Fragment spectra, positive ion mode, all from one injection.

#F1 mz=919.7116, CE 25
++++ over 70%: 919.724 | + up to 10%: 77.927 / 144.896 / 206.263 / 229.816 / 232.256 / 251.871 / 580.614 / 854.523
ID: Tentative composition C55H101KNaO6+. This ion alone may not settle the call. Elutes at 1334 s.

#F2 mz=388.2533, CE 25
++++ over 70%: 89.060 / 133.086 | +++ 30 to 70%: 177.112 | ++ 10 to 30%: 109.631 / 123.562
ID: Octaethylene glycol, OCCOCCOCCOCCOCCOCCOCCOCCO or a close isomer (C16H34O9, [M+NH4]+). Likely class: Organooxygen compounds. Elutes at 1329 s.
Chance of each structure for C16H34O9 [M+NH4]+: 0.46 Octaethylene glycol, OCCOCCOCCOCCOCCOCCOCCOCCO; 0.54 something else
Assigned peaks: 89.060: C4H9O2+; 133.086: C6H13O3+; 177.112: C8H17O4+

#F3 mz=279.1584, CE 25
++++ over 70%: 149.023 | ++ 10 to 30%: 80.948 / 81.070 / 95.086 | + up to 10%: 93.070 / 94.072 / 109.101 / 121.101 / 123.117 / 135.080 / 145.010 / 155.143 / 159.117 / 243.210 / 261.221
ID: Likely formula C16H22O4 ([M+H]+, ion C16H23O4+). Likely class: Benzene and substituted derivatives. The spectrum may be mixed. Elutes at 1327 s.
Chance of each structure for C16H22O4 [M+H]+: 0.09 Dibutyl phthalate, CCCCOC(=O)c1ccccc1C(=O)OCCCC; 0.04 Octyl hydrogen phthalate, CCCCCCCCOC(=O)c1ccccc1C(=O)O; 0.87 something else
Assigned peaks: 81.070: C6H9+; 93.070: C7H9+; 95.086: C7H11+; 109.101: C8H13+; 121.101: C9H13+; 123.117: C9H15+; 149.023: C8H5O3+; 155.143: C10H19O+; 159.117: C12H15+

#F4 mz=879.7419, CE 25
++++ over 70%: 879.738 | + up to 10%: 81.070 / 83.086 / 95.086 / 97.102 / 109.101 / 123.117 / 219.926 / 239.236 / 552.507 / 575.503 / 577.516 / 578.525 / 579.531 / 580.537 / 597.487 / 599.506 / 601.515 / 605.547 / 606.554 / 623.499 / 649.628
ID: By mass alone: 123.117 C9H15+, 109.101 C8H13+, 97.102 C7H13+, 95.086 C7H11+, 83.086 C6H11+, 81.070 C6H9+. No confident formula. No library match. Elutes at 1328 s.

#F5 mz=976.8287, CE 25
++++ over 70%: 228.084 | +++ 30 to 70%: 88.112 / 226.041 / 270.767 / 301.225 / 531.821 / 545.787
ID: Tentative composition C61H111NNaO6+. This ion alone may not settle the call. Elutes at 1331 s.
Assigned peaks: 88.112: C5H14N+; 228.084: C8H15NNaO5+

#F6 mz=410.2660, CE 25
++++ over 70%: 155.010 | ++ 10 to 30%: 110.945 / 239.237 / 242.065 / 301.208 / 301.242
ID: Likely formula C19H37O6P ([M+NH4]+, ion C19H41NO6P+). A better scan would help confirm this. Elutes at 1325 s.
Chance of each structure for C19H37O6P [M+NH4]+: 0.33 CPA(16:0/0:0), CCCCCCCCCCCCCCCC(=O)OCC1COP(=O)(O)O1; 0.67 something else
Assigned peaks: 155.010: C3H8O5P+; 239.237: C16H31O+

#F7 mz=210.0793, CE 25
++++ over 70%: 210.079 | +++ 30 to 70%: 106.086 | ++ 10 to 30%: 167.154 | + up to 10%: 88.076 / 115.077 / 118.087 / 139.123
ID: Tentative composition C7H16NO4S+. The call may need more than this one scan. The spectrum may be mixed. Elutes at 1326 s.
Chance of each structure: 0.14 3-[bis(2-hydroxyethyl)amino]propane-1-sulfonic acid, O=S(=O)(O)CCCN(CCO)CCO as [M+H-H2O]+; 0.03 3[N-Morpholino]propane sulfonic acid, O=S(=O)(O)CCCN1CCOCC1 as [M+H]+; 0.83 something else
Assigned peaks: 88.076: C4H10NO+; 106.086: C4H12NO2+; 118.087: C5H12NO2+; 210.079: precursor

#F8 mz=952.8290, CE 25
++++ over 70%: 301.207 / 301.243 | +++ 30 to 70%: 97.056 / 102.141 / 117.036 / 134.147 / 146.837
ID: Tentative composition C61H110NO6+. A better scan would help confirm this. Much of the strong signal is not assigned to this ion. Elutes at 1325 s.

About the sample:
Source: Mus musculus
Mass spectrometer: Thermo Q Exactive Plus Orbitrap
Study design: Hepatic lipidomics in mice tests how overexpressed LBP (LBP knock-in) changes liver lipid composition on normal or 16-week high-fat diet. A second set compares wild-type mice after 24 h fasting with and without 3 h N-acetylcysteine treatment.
Treatment: 24 h fasting then N-acetylcysteine
Method: positive mode, reversed phase C18
Material: liver
Time: 3 h NAC
Genotype: wild type
Project: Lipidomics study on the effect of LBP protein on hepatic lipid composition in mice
